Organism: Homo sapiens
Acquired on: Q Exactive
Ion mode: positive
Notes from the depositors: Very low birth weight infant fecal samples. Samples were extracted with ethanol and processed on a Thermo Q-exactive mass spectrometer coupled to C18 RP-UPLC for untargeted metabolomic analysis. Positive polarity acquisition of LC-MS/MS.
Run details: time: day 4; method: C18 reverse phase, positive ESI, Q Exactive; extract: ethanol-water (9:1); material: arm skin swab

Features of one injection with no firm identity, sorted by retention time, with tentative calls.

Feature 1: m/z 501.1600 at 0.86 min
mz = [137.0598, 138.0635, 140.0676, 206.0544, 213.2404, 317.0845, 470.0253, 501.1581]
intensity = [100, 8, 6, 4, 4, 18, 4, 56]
label = ["C8H9O2+", "", "", "", "", "C11H18NaO9+", "", "precursor"]
Assignment: Tentatively Kelampayoside A, COc1cc(OC2OC(COC3OCC(O)(CO)C3O)C(O)C(O)C2O)cc(OC)c1OC or a related isomer (C20H30O13, [M+Na]+).
Chance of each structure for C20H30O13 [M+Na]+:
- Kelampayoside A, COc1cc(OC2OC(COC3OCC(O)(CO)C3O)C(O)C(O)C2O)cc(OC)c1OC 10%
- COc1cc(OC2OC(COC3OCC(O)C(O)C3O)C(O)C(O)C2O)cc(OC)c1OC 5%
- other 85%

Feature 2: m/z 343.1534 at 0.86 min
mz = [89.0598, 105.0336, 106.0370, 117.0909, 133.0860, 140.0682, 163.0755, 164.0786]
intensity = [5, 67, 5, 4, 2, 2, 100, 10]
label = ["", "C7H5O+", "", "C6H13O2+", "", "", "C10H11O2+", ""]
Assignment: [M+H]+ of C20H22O5; best candidate, uncertain: Di(propylene glycol) dibenzoate, CC(COCC(C)OC(=O)c1ccccc1)OC(=O)c1ccccc1. Likely class: Benzene and substituted derivatives.
Chance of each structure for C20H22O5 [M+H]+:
- Di(propylene glycol) dibenzoate, CC(COCC(C)OC(=O)c1ccccc1)OC(=O)c1ccccc1 61%
- 2-(2-benzoyloxypropoxy)propyl benzoate, CC(COC(=O)c1ccccc1)OCC(C)OC(=O)c1ccccc1 11%
- 3-(3-benzoyloxypropoxy)propyl benzoate, O=C(OCCCOCCCOC(=O)c1ccccc1)c1ccccc1 10%
- 2-(1-benzoyloxypropan-2-yloxy)propyl benzoate, CC(COC(=O)c1ccccc1)OC(C)COC(=O)c1ccccc1 9%
- other 9%

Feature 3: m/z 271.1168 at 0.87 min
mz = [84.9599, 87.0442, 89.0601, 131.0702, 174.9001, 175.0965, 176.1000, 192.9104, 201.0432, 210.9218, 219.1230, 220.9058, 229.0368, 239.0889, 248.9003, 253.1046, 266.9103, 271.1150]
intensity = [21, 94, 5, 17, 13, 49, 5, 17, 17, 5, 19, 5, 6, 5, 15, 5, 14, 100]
label = ["", "C4H7O2+", "C4H9O2+", "C6H11O3+", "", "C8H15O4+ (C3H5NaO2 lost)", "", "", "", "", "C10H19O5+ (CHNaO lost)", "", "", "C10H16NaO5+ (CH4O lost)", "", "C11H18NaO5+ (H2O lost)", "", "precursor"]
Assignment: Ion formula probably C11H20NaO6+. A better scan would help confirm this.

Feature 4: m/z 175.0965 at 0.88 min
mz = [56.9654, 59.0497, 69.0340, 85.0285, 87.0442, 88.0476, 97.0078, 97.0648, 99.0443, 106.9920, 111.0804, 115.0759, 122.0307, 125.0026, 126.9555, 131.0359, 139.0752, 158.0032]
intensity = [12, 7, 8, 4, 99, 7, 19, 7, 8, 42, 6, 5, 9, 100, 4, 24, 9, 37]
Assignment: C8H15O4+; most likely C8H14O4 as [M+H]+. No structure assigned. Some main peaks are unassigned, so the spectrum may be mixed.

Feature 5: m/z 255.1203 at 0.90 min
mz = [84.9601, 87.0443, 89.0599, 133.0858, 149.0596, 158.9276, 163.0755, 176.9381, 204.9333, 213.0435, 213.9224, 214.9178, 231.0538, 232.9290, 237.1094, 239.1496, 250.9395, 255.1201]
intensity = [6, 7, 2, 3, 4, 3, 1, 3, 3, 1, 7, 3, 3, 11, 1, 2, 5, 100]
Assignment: C11H20NaO5+; most likely C11H20O5 as [M+Na]+. No structure assigned.

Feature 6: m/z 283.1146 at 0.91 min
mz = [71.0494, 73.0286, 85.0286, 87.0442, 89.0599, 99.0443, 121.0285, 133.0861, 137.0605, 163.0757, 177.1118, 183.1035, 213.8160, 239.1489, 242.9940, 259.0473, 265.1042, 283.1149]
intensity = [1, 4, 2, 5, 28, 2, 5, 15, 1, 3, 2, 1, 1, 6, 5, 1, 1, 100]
label = ["C4H7O+", "C3H5O2+", "C4H5O2+", "C4H7O2+", "C4H9O2+", "C5H7O2+", "C7H5O2+", "C6H13O3+", "C8H9O2+", "C10H11O2+", "C8H17O4+", "", "", "", "", "", "C12H18NaO5+ (H2O lost)", "precursor"]
Assignment: Ion formula probably C12H20NaO6+.

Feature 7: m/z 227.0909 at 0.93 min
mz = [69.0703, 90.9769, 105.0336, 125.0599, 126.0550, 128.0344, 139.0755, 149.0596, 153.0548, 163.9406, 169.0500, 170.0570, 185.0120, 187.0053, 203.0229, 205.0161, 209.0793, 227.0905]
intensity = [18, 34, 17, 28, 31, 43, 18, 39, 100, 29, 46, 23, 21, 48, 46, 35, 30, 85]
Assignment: Ion formula probably C11H15O5+.

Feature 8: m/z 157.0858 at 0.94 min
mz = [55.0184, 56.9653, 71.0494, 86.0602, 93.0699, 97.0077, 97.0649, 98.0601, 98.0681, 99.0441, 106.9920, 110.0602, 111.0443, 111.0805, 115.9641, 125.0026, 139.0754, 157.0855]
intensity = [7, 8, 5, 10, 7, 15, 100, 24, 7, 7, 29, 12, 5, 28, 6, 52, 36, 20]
label = ["C3H3O+", "", "C4H7O+ (C4H6O2 lost)", "", "C7H9+ (CH2O2 + H2O lost)", "", "C6H9O+ (C2H4O2 lost)", "", "", "C5H7O2+ (C3H6O lost)", "", "", "C6H7O2+ (C2H6O lost)", "C7H11O+ (CH2O2 lost)", "", "", "C8H11O2+ (H2O lost)", "precursor"]
Assignment: Ion formula C8H13O3+; adduct and structure open. A better scan would help confirm this.
